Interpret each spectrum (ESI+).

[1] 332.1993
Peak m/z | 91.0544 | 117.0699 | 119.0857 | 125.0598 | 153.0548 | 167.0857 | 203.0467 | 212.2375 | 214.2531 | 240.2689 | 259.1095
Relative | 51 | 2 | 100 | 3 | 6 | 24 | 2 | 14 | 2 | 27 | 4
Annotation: Low-mass fragments fit 119.0857 C9H11+, 91.0544 C7H7+. Formula candidates: C16H31NO4P+, score 0.20. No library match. tR 10.5 min.

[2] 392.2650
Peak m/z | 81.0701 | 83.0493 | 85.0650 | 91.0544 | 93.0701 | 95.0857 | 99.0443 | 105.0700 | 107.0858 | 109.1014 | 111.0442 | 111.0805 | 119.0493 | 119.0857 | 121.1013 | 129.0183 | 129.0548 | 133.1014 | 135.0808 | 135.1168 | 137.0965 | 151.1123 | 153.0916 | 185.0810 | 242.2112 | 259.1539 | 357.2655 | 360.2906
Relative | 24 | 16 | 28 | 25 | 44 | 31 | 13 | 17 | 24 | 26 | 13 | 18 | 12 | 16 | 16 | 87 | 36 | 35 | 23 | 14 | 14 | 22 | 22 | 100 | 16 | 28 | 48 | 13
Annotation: Tentative composition C19H38NO7+. (p = 0.87). tR 10.6 min.
Peak formulas, by exact mass: m/z 81.0701 C6H9+ | m/z 83.0493 C5H7O+ | m/z 85.0650 C5H9O+ | m/z 91.0544 C7H7+ | m/z 93.0701 C7H9+ | m/z 95.0857 C7H11+ | m/z 99.0443 C5H7O2+ | m/z 105.0700 C8H9+ | m/z 107.0858 C8H11+ | m/z 109.1014 C8H13+ | m/z 111.0442 C6H7O2+ | m/z 111.0805 C7H11O+ | m/z 119.0493 C8H7O+ | m/z 119.0857 C9H11+ | m/z 121.1013 C9H13+ | m/z 129.0183 C5H5O4+ | m/z 129.0548 C6H9O3+ | m/z 133.1014 C10H13+ | m/z 135.0808 C9H11O+ | m/z 135.1168 C10H15+ | m/z 137.0965 C9H13O+ | m/z 151.1123 C10H15O+ | m/z 153.0916 C9H13O2+ | m/z 185.0810 C9H13O4+ | m/z 242.2112 C14H28NO2+ | m/z 259.1539 C13H23O5+

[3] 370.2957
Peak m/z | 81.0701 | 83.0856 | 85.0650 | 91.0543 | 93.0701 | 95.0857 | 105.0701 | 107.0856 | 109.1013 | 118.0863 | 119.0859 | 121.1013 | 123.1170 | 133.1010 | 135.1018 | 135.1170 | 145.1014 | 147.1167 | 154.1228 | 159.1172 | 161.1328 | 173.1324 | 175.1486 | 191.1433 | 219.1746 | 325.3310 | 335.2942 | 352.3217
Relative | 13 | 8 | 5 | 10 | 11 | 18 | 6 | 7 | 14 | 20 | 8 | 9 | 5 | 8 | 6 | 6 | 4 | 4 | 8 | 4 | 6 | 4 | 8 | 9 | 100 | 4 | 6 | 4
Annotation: Tentative composition C21H40NO4+. tR 10.6 min.

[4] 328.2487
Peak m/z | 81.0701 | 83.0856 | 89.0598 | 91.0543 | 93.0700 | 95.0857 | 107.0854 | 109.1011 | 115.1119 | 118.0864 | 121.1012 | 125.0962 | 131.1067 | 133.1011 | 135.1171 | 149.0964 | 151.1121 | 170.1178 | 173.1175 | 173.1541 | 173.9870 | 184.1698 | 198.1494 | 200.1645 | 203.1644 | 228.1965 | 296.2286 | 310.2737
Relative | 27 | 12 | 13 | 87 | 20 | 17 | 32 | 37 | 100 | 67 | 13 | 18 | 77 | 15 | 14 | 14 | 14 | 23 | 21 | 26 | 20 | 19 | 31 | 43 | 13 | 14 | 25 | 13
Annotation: Likely formula C18H33NO4 ([M+H]+, ion C18H34NO4+). (p = 0.84). tR 10.7 min.
Peak formulas, by exact mass: m/z 81.0701 C6H9+ | m/z 83.0856 C6H11+ | m/z 91.0543 C7H7+ | m/z 93.0700 C7H9+ | m/z 95.0857 C7H11+ | m/z 107.0854 C8H11+ | m/z 109.1011 C8H13+ | m/z 115.1119 C7H15O+ | m/z 118.0864 C5H12NO2+ | m/z 121.1012 C9H13+ | m/z 125.0962 C8H13O+ | m/z 131.1067 C7H15O2+ | m/z 133.1011 C10H13+ | m/z 135.1171 C10H15+ | m/z 149.0964 C10H13O+ | m/z 151.1121 C10H15O+ | m/z 170.1178 C9H16NO2+ | m/z 173.1175 C9H17O3+ | m/z 173.1541 C10H21O2+ | m/z 184.1698 C11H22NO+ | m/z 198.1494 C11H20NO2+ | m/z 200.1645 C11H22NO2+ | m/z 203.1644 C11H23O3+ | m/z 228.1965 C13H26NO2+
Candidates for C18H33NO4 [M+H]+, with the chance of each: 10-nitrooleic acid, CCCCCCCCC(=CCCCCCCCC(=O)O)[N+](=O)[O-] 0.29 | 9-nitrooctadecenoic acid, CCCCCCCCC=C(CCCCCCCC(=O)O)[N+](=O)[O-] 0.06 | other 0.65

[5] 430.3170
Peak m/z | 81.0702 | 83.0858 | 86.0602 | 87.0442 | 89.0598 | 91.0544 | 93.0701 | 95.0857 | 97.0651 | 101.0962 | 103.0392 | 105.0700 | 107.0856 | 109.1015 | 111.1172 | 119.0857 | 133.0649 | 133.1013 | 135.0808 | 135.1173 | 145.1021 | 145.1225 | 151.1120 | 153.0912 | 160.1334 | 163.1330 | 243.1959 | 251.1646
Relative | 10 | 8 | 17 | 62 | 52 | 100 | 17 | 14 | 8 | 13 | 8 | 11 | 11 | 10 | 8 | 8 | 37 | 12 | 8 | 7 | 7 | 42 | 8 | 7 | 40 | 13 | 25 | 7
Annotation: Tentative composition C23H44NO6+. (p = 0.81). tR 10.8 min.
Peak formulas, by exact mass: m/z 81.0702 C6H9+ | m/z 83.0858 C6H11+ | m/z 86.0602 C4H8NO+ | m/z 87.0442 C4H7O2+ | m/z 91.0544 C7H7+ | m/z 93.0701 C7H9+ | m/z 95.0857 C7H11+ | m/z 97.0651 C6H9O+ | m/z 101.0962 C6H13O+ | m/z 103.0392 C4H7O3+ | m/z 105.0700 C8H9+ | m/z 107.0856 C8H11+ | m/z 109.1015 C8H13+ | m/z 111.1172 C8H15+ | m/z 119.0857 C9H11+ | m/z 133.0649 C9H9O+ | m/z 133.1013 C10H13+ | m/z 135.0808 C9H11O+ | m/z 135.1173 C10H15+ | m/z 145.1021 C11H13+ | m/z 145.1225 C8H17O2+ | m/z 151.1120 C10H15O+ | m/z 153.0912 C9H13O2+ | m/z 160.1334 C8H18NO2+ | m/z 163.1330 C8H19O3+ | m/z 243.1959 C14H27O3+

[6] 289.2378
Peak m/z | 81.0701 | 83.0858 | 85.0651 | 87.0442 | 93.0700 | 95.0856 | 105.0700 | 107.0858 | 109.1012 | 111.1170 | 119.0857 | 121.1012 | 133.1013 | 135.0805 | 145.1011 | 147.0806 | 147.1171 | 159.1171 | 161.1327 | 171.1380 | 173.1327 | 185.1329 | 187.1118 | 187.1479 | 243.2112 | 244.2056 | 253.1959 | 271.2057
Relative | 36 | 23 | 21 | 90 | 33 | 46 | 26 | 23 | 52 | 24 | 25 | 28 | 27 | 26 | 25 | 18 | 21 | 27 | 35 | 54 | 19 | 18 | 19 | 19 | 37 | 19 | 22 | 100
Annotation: Tentative composition C16H33O4+. (p = 0.57). tR 10.8 min.
Peak formulas, by exact mass: m/z 81.0701 C6H9+ | m/z 83.0858 C6H11+ | m/z 85.0651 C5H9O+ | m/z 87.0442 C4H7O2+ | m/z 93.0700 C7H9+ | m/z 95.0856 C7H11+ | m/z 105.0700 C8H9+ | m/z 107.0858 C8H11+ | m/z 109.1012 C8H13+ | m/z 111.1170 C8H15+ | m/z 119.0857 C9H11+ | m/z 121.1012 C9H13+ | m/z 133.1013 C10H13+ | m/z 135.0805 C9H11O+ | m/z 145.1011 C11H13+ | m/z 147.1171 C11H15+ | m/z 171.1380 C10H19O2+ | m/z 173.1327 C13H17+ | m/z 187.1479 C14H19+

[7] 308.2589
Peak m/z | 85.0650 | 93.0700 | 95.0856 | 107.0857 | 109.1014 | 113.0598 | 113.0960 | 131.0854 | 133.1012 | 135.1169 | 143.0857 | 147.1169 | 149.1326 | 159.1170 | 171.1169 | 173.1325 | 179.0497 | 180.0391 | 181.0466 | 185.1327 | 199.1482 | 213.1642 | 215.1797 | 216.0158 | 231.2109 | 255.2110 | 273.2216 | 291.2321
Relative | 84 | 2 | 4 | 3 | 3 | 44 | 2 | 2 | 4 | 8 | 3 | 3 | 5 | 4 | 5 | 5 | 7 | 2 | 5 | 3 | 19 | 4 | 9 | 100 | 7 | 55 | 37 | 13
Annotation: Likely formula C19H30O2 ([M+NH4]+, ion C19H34NO2+). (p = 0.91). tR 10.8 min.
Peak formulas, by exact mass: m/z 85.0650 C5H9O+ | m/z 113.0598 C6H9O2+ | m/z 135.1169 C10H15+ | m/z 149.1326 C11H17+ | m/z 213.1642 C16H21+ (loss of C3H13NO2) | m/z 215.1797 C16H23+ (loss of C3H11NO2) | m/z 231.2109 C17H27+ (loss of C2H7NO2) | m/z 255.2110 C19H27+ (loss of 2 H2O + NH3) | m/z 273.2216 C19H29O+ (loss of H2O + NH3) | m/z 291.2321 C19H31O2+ (loss of NH3)
Candidates for C19H30O2 [M+NH4]+, with the chance of each: Androsterone, CC12CCC3C(CCC4CC(O)CCC43C)C1CCC2=O 0.11 | 3-Hydroxyandrostan-16-one, CC12CCC3C(CCC4CC(O)CCC43C)C1CC(=O)C2 0.11 | other 0.78

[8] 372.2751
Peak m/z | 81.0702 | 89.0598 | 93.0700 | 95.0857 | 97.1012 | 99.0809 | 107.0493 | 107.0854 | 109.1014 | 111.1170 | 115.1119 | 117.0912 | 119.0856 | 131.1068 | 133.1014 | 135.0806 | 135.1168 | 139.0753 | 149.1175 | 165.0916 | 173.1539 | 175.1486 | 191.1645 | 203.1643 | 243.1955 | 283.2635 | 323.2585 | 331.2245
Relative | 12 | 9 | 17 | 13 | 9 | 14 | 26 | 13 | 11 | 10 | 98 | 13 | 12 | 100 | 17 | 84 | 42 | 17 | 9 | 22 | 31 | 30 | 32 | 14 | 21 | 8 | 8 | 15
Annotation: Likely formula C20H34O5 ([M+NH4]+, ion C20H38NO5+). (p = 0.83). tR 10.8 min.
Peak formulas, by exact mass: m/z 81.0702 C6H9+ | m/z 93.0700 C7H9+ | m/z 95.0857 C7H11+ | m/z 97.1012 C7H13+ | m/z 99.0809 C6H11O+ | m/z 107.0493 C7H7O+ | m/z 107.0854 C8H11+ | m/z 109.1014 C8H13+ | m/z 111.1170 C8H15+ | m/z 115.1119 C7H15O+ | m/z 117.0912 C6H13O2+ | m/z 119.0856 C9H11+ | m/z 131.1068 C7H15O2+ | m/z 133.1014 C10H13+ | m/z 135.0806 C9H11O+ | m/z 135.1168 C10H15+ | m/z 139.0753 C8H11O2+ | m/z 149.1175 C7H17O3+ | m/z 165.0916 C10H13O2+ | m/z 173.1539 C10H21O2+ | m/z 175.1486 C13H19+ | m/z 191.1645 C10H23O3+ | m/z 203.1643 C11H23O3+ | m/z 243.1955 C14H27O3+ | m/z 283.2635 C18H35O2+ (loss of C2H3NO3)

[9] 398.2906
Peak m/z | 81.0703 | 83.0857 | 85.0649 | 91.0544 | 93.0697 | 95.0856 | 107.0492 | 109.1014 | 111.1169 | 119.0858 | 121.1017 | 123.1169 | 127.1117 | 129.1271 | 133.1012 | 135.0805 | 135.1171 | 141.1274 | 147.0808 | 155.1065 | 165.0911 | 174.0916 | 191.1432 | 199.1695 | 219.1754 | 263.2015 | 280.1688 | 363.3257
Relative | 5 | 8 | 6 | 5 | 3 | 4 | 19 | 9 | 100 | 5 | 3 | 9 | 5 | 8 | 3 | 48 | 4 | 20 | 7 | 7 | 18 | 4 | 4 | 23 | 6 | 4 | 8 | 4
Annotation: Tentative composition C22H40NO5+. (p = 0.85). tR 11.1 min.
Peak formulas, by exact mass: m/z 81.0703 C6H9+ | m/z 83.0857 C6H11+ | m/z 85.0649 C5H9O+ | m/z 91.0544 C7H7+ | m/z 95.0856 C7H11+ | m/z 107.0492 C7H7O+ | m/z 109.1014 C8H13+ | m/z 111.1169 C8H15+ | m/z 119.0858 C9H11+ | m/z 123.1169 C9H15+ | m/z 127.1117 C8H15O+ | m/z 129.1271 C8H17O+ | m/z 135.0805 C9H11O+ | m/z 141.1274 C9H17O+ | m/z 147.0808 C10H11O+ | m/z 155.1065 C9H15O2+ | m/z 165.0911 C10H13O2+ | m/z 174.0916 C11H12NO+ | m/z 199.1695 C12H23O2+ | m/z 219.1754 C15H23O+ | m/z 263.2015 C17H27O2+

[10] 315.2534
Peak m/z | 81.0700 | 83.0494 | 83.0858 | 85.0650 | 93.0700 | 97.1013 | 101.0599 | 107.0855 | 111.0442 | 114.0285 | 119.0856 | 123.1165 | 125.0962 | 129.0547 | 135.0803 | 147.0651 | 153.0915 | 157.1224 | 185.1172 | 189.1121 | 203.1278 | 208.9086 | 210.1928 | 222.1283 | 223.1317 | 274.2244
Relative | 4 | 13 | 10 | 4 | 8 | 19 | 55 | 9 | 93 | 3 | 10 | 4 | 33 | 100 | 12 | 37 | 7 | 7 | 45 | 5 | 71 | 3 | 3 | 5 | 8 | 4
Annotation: Tentatively 1-O-butyl 6-O-octyl hexanedioate, CCCCCCCCOC(=O)CCCCC(=O)OCCCC or a related isomer (C18H34O4, [M+H]+). Class: Fatty Acyls. (p = 0.52). tR 11.2 min.
Peak formulas, by exact mass: m/z 83.0494 C5H7O+ | m/z 83.0858 C6H11+ | m/z 85.0650 C5H9O+ | m/z 93.0700 C7H9+ | m/z 97.1013 C7H13+ | m/z 101.0599 C5H9O2+ | m/z 107.0855 C8H11+ | m/z 111.0442 C6H7O2+ | m/z 119.0856 C9H11+ | m/z 123.1165 C9H15+ | m/z 125.0962 C8H13O+ | m/z 129.0547 C6H9O3+ | m/z 135.0803 C9H11O+ | m/z 147.0651 C6H11O4+ | m/z 153.0915 C9H13O2+ | m/z 157.1224 C9H17O2+ | m/z 185.1172 C10H17O3+ | m/z 189.1121 C9H17O4+ | m/z 203.1278 C10H19O4+
Candidates for C18H34O4 [M+H]+, with the chance of each: Dibutyl sebacate, CCCCOC(=O)CCCCCCCCC(=O)OCCCC 0.16 | 1-O-butyl 6-O-octyl hexanedioate, CCCCCCCCOC(=O)CCCCC(=O)OCCCC 0.07 | 1-O-butyl 6-O-(2-ethylhexyl) hexanedioate, CCCCOC(=O)CCCCC(=O)OCC(CC)CCCC 0.04 | other 0.73

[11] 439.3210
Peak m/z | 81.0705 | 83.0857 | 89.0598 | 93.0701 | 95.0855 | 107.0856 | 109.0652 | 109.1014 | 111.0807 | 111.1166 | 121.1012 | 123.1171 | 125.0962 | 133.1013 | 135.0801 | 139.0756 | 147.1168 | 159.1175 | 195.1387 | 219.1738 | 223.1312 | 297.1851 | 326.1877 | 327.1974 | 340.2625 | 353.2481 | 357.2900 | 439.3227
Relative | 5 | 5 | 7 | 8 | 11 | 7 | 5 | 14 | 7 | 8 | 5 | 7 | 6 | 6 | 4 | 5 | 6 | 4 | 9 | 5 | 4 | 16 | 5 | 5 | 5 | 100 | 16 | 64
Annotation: Tentative composition C29H43O3+. (p = 0.65). tR 11.2 min.
Peak formulas, by exact mass: m/z 81.0705 C6H9+ | m/z 83.0857 C6H11+ | m/z 93.0701 C7H9+ | m/z 95.0855 C7H11+ | m/z 107.0856 C8H11+ | m/z 109.0652 C7H9O+ | m/z 109.1014 C8H13+ | m/z 111.0807 C7H11O+ | m/z 111.1166 C8H15+ | m/z 121.1012 C9H13+ | m/z 123.1171 C9H15+ | m/z 125.0962 C8H13O+ | m/z 133.1013 C10H13+ | m/z 135.0801 C9H11O+ | m/z 139.0756 C8H11O2+ | m/z 147.1168 C11H15+ | m/z 159.1175 C12H15+ | m/z 195.1387 C12H19O2+ | m/z 219.1738 C15H23O+ | m/z 297.1851 C20H25O2+ | m/z 353.2481 C24H33O2+ (loss of C5H10O) | m/z 439.3227 C29H43O3+ precursor

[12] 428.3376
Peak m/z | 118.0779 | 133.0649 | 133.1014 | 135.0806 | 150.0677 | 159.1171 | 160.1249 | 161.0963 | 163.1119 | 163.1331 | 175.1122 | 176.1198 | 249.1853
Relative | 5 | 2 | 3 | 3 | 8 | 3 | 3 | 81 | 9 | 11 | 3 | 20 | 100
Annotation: Likely formula C24H42O5 ([M+NH4]+, ion C24H46NO5+). This scan alone may not settle the call. (p = 0.86). tR 11.3 min.
Peak formulas, by exact mass: m/z 161.0963 C11H13O+ | m/z 163.1119 C11H15O+ | m/z 163.1331 C8H19O3+ | m/z 176.1198 C12H16O+•

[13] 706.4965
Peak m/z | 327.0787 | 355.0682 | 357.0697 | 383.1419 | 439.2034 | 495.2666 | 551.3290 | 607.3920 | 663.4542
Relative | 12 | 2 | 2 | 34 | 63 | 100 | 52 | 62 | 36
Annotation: Formula candidates: C44H69NO4P+, score 0.12. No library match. tR 11.3 min.

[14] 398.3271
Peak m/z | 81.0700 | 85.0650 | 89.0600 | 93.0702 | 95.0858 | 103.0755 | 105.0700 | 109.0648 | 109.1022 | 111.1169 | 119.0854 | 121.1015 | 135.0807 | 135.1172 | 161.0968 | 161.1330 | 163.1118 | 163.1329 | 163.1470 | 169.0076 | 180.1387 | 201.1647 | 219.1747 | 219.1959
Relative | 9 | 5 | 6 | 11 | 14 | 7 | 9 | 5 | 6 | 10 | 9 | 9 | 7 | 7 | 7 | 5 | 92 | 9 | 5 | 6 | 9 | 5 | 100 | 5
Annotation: Tentative composition C23H44NO4+. This ion alone may not settle the call. (p = 0.60). tR 11.4 min.
Peak formulas, by exact mass: m/z 81.0700 C6H9+ | m/z 85.0650 C5H9O+ | m/z 93.0702 C7H9+ | m/z 95.0858 C7H11+ | m/z 103.0755 C5H11O2+ | m/z 105.0700 C8H9+ | m/z 109.0648 C7H9O+ | m/z 109.1022 C8H13+ | m/z 111.1169 C8H15+ | m/z 119.0854 C9H11+ | m/z 121.1015 C9H13+ | m/z 135.0807 C9H11O+ | m/z 135.1172 C10H15+ | m/z 161.0968 C11H13O+ | m/z 161.1330 C12H17+ | m/z 163.1118 C11H15O+ | m/z 163.1329 C8H19O3+ | m/z 180.1387 C11H18NO+ | m/z 201.1647 C15H21+ | m/z 219.1959 C12H27O3+

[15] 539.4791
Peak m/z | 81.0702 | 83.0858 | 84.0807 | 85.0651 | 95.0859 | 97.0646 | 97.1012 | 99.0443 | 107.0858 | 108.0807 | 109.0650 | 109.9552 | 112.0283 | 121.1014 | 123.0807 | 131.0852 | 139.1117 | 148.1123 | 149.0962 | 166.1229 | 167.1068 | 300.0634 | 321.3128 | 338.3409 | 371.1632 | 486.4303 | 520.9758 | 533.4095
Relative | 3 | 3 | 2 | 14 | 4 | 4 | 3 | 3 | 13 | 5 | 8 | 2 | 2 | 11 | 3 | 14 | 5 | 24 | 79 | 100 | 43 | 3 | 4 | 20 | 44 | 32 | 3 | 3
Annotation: Likely formula C32H59NO4 ([M+NH4]+, ion C32H63N2O4+). (p = 0.90). tR 12.4 min.
Peak formulas, by exact mass: m/z 85.0651 C5H9O+ | m/z 95.0859 C7H11+ | m/z 107.0858 C8H11+ | m/z 108.0807 C7H10N+ | m/z 109.0650 C7H9O+ | m/z 121.1014 C9H13+ | m/z 131.0852 C10H11+ | m/z 139.1117 C9H15O+ | m/z 148.1123 C10H14N+ | m/z 149.0962 C10H13O+ | m/z 166.1229 C10H16NO+ | m/z 167.1068 C10H15O2+ | m/z 486.4303 C32H56NO2+ (loss of 2 H2O + NH3)

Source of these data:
Source given for the study: environmental samples
Instrument: Q Exactive
Preparation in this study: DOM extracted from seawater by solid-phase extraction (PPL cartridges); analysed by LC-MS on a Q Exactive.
Method: Q Exactive LC-MS
Extract: solid-phase extraction (PPL)
Setting: coral reef
Material: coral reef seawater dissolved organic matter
Study: DOM - Curacao Coral Reef
